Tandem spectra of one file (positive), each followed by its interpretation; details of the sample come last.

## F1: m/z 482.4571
237.2216 : 100 (C16H29O+)
254.2483 : 99 (C16H32NO+)
219.2109 : 96 (C16H27+)
272.2587 : 73 (C16H34NO2+)
211.2059 : 56 (C14H27O+)
149.1318 : 47 (C11H17+)
163.1480 : 36 (C12H19+)
153.1273 : 30 (C10H17O+)
255.2372 : 26
167.1432 : 24 (C11H19O+)
238.2251 : 19
229.2165 : 19 (C14H29O2+)
273.2625 : 17
220.2144 : 17
181.1586 : 15 (C12H21O+)
212.2082 : 14
177.1631 : 13 (C13H21+)
228.2329 : 12 (C14H30NO+)
156.1377 : 9 (C9H18NO+)
195.1751 : 8 (C13H23O+)
151.1474 : 7 (C11H19+)
157.1230 : 7 (C9H17O2+)
Interpretation: C30H60NO3+; most likely C30H59NO3 as [M+H]+. No structure assigned. Class: Fatty Acyls. Retention time: 7.0 min.

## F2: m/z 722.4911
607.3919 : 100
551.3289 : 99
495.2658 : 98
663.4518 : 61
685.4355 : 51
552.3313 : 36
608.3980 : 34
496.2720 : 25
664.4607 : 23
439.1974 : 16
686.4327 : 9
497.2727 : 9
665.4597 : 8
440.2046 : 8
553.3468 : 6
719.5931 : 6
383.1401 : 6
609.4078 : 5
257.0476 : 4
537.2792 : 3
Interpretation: Tentative formulas, best first: C44H69NO5P+ 0.10. Retention time: 7.8 min.

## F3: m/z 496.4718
268.2641 : 100 (C17H34NO+)
251.2376 : 26 (C17H31O+)
233.2245 : 20
269.2682 : 19
286.2762 : 13
149.1319 : 8 (C11H17+)
254.2462 : 7
163.1477 : 6 (C12H19+)
177.1639 : 6 (C13H21+)
195.1763 : 6
252.2408 : 5
287.2765 : 4
198.1865 : 4
Interpretation: Tentative composition C31H62NO3+. A better scan would help confirm this. Retention time: 7.6 min.

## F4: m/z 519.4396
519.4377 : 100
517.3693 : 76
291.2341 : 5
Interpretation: Composition C31H60NaO4+; not identified further. Another ion of the same compound would help confirm this. Retention time: 8.0 min.

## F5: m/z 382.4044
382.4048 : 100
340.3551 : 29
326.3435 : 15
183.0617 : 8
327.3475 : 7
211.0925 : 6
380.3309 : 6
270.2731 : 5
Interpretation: Composition C25H52NO+; not identified further. A better scan would help confirm this. Retention time: 7.1 min.

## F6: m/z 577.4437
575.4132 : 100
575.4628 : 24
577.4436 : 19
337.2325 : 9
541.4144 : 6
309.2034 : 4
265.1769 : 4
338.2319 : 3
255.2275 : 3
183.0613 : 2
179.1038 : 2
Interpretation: Tentative composition C33H62NaO6+. A better scan would help confirm this. Much of the strong signal is not assigned to this ion. Retention time: 7.4 min.

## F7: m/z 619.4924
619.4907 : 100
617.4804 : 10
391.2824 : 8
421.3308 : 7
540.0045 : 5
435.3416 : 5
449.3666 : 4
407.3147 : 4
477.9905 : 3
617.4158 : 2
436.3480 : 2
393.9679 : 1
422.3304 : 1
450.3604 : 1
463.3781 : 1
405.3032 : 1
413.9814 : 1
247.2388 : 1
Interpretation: Tentative composition C36H68NaO6+. A better scan would help confirm this. Retention time: 7.9 min.

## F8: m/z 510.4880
282.2790 : 100 (C18H36NO+)
265.2527 : 29 (C18H33O+)
247.2422 : 22 (C18H31+)
283.2827 : 21
149.1324 : 10 (C11H17+)
229.2148 : 9
300.2917 : 7
163.1486 : 7 (C12H19+)
266.2563 : 6
156.1386 : 6 (C9H18NO+)
248.2452 : 5
170.1541 : 4 (C10H20NO+)
228.2323 : 4 (C14H30NO+)
153.1268 : 4 (C10H17O+)
191.1781 : 4
167.1442 : 4
177.1632 : 3
212.2004 : 3
151.1492 : 3
301.2909 : 2
198.1845 : 2
165.1627 : 2
Interpretation: C32H64NO3+; most likely C32H63NO3 as [M+H]+. No structure assigned. Class: Fatty Acyls. Retention time: 7.6 min.

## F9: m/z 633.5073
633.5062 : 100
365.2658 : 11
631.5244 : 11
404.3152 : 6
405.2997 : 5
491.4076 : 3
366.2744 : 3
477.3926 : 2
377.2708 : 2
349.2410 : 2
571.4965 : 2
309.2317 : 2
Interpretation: Tentative composition C37H70NaO6+. A better scan would help confirm this. Retention time: 8.2 min.

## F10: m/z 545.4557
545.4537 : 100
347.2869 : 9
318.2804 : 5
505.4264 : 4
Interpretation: Tentative composition C33H62NaO4+. A better scan would help confirm this. Retention time: 8.0 min.

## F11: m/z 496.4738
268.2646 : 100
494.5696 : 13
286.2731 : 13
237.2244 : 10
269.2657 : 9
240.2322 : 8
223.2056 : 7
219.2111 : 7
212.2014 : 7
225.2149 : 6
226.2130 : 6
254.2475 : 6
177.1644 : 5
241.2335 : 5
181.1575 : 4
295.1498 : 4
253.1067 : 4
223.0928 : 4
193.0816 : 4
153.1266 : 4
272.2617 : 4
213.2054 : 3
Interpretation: Tentative composition C31H62NO3+. Retention time: 7.4 min.

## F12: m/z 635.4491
635.4501 : 100 (precursor)
293.1725 : 38 (C15H26NaO4+)
407.2414 : 23 (C21H36NaO6+)
479.3349 : 23 (C26H48NaO6+)
251.1264 : 13
365.2659 : 9 (C20H38NaO4+)
593.4034 : 9 (C32H58NaO8+ loss of C3H6)
633.4623 : 7
365.1933 : 6 (C18H30NaO6+)
408.2443 : 5
480.3387 : 5
294.1757 : 4
594.4128 : 3
344.9771 : 3
366.2691 : 3
415.0387 : 2
418.9986 : 2
416.0399 : 1
359.0280 : 1
299.0686 : 1
400.9828 : 1
381.2639 : 1
Interpretation: Tentative composition C35H64NaO8+. A better scan would help confirm this. Retention time: 7.1 min.

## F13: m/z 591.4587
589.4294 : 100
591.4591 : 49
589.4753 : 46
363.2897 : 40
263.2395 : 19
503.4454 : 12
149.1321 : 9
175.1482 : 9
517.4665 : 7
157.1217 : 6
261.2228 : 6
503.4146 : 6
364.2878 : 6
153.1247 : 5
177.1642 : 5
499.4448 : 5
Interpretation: By mass alone: 157.1217 C9H17O2+, 149.1321 C11H17+. Retention time: 7.5 min.

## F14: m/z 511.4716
211.2055 : 100 (C14H27O+)
223.2051 : 50 (C15H27O+)
205.1948 : 46 (C15H25+)
229.2167 : 40 (C14H29O2+)
149.1319 : 31 (C11H17+)
212.2103 : 23
241.2172 : 21
193.1950 : 19 (C14H25+)
230.2219 : 16
153.1257 : 16
163.1471 : 12 (C12H19+)
206.1970 : 11
248.2334 : 9
185.1518 : 8
167.1432 : 7 (C11H19O+)
171.1345 : 6
151.1465 : 6
213.2115 : 5
150.1338 : 5
152.1540 : 4
224.2077 : 4
Interpretation: Tentative composition C32H63O4+. Class: Fatty Acyls. Retention time: 8.3 min.

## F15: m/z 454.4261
244.2267 : 100 (C14H30NO2+)
211.2058 : 76 (C14H27O+)
170.1543 : 58 (C10H20NO+)
226.2162 : 26 (C14H28NO+)
184.1713 : 23
212.2097 : 18
188.1630 : 17
451.3689 : 16
245.2296 : 10
193.1961 : 9
452.3762 : 8
171.1583 : 7
191.1772 : 6
193.0862 : 6
151.1469 : 6
181.0846 : 6
246.2353 : 5
337.1641 : 5
194.2025 : 5
209.1855 : 5
265.1426 : 4
195.0995 : 4
Interpretation: C28H56NO3+; most likely C28H55NO3 as [M+H]+. No structure assigned. A better scan would help confirm this. Retention time: 7.0 min.
Candidates for C28H55NO3 [M+H]+, with the chance of each: [(3R)-1-amino-1-oxopentadecan-3-yl] tridecanoate, CCCCCCCCCCCCC(=O)OC(CCCCCCCCCCCC)CC(N)=O, p=25% | other, p=75%

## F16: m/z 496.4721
268.2635 : 100 (C17H34NO+)
286.2741 : 94 (C17H36NO2+)
287.2771 : 26
269.2678 : 21
282.2780 : 9
494.5725 : 5
496.4738 : 4 (precursor)
205.1962 : 3
156.1383 : 3
270.2692 : 3
223.2051 : 3
237.1075 : 2
163.1494 : 2
Interpretation: C31H62NO3+; most likely C31H61NO3 as [M+H]+. No structure assigned. Retention time: 7.1 min.

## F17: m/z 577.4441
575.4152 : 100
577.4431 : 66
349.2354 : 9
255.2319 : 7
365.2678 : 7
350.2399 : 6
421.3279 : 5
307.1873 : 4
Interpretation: Tentative composition C33H62NaO6+. A better scan would help confirm this. Much of the strong signal is not assigned to this ion. Retention time: 7.6 min.

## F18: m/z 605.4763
337.2354 : 100 (C18H34NaO4+)
605.4761 : 88 (precursor)
338.2384 : 19
295.1876 : 11 (C15H28NaO4+)
563.4300 : 7
291.2312 : 7 (C19H31O2+)
603.4943 : 4
339.2377 : 3
564.4307 : 3
603.4213 : 3
Interpretation: Tentative composition C35H66NaO6+. Retention time: 7.8 min.

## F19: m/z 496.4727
268.2636 : 100 (C17H34NO+)
269.2676 : 21
286.2744 : 14 (C17H36NO2+)
254.2474 : 11 (C16H32NO+)
240.2331 : 7
184.1690 : 4
170.1538 : 3
156.1380 : 3
198.1844 : 3
287.2795 : 3
255.2518 : 2
Interpretation: C31H62NO3+; most likely C31H61NO3 as [M+H]+. No structure assigned. Retention time: 7.1 min.

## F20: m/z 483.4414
211.2050 : 100 (C14H27O+)
254.2475 : 94
237.2217 : 79 (C16H29O+)
219.2103 : 65 (C16H27+)
229.2153 : 55 (C14H29O2+)
149.1321 : 42 (C11H17+)
163.1463 : 41
153.1265 : 29 (C10H17O+)
255.2363 : 29
212.2106 : 22
238.2235 : 19
220.2125 : 18
230.2204 : 18
193.1951 : 16 (C14H25+)
181.1575 : 15
167.1428 : 14 (C11H19O+)
252.2311 : 13
272.2601 : 13
247.2271 : 12 (C14H31O3+)
177.1639 : 11 (C13H21+)
151.1493 : 9
185.1526 : 8 (C11H21O2+)
Interpretation: C30H59O4+; most likely C30H58O4 as [M+H]+. No structure assigned. Class: Fatty Acyls. Retention time: 7.2 min.
Candidates for C30H58O4 [M+H]+, with the chance of each: 3-tetradecanoyloxyhexadecanoic acid, CCCCCCCCCCCCCC(=O)OC(CCCCCCCCCCCCC)CC(=O)O, p=15% | other, p=85%

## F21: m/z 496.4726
286.2743 : 100 (C17H36NO2+)
268.2637 : 79 (C17H34NO+)
287.2780 : 20
269.2670 : 18
496.4724 : 6 (precursor)
417.3732 : 3
163.1471 : 2
288.2806 : 2
205.1952 : 2
Interpretation: C31H62NO3+; most likely C31H61NO3 as [M+H]+. No structure assigned. Retention time: 7.5 min.

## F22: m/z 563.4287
563.4291 : 100 (precursor)
561.3962 : 15
335.2196 : 12 (C18H32NaO4+)
307.1876 : 8 (C16H28NaO4+)
321.2034 : 4 (C17H30NaO4+)
407.3131 : 4 (C23H44NaO4+)
365.2662 : 4 (C20H38NaO4+)
393.2936 : 4
336.2230 : 4
293.1736 : 2
308.1891 : 2
322.2075 : 1
394.3008 : 1
366.2709 : 1
475.3786 : 1 (C30H51O4+ loss of C2H9NaO2)
521.3828 : 1
334.2374 : 1
408.3178 : 1
321.1724 : 1
337.2219 : 1
Interpretation: Tentative composition C32H60NaO6+. A better scan would help confirm this. Retention time: 7.4 min.

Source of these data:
MS platform: maXis
Sample metadata: run type: standard; material: synthetic acyl ester mixture with fatty acid C14:0; method: LC-MS/MS, maXis Q-ToF, positive mode
Project: Synthetic mixtures of acyl esters
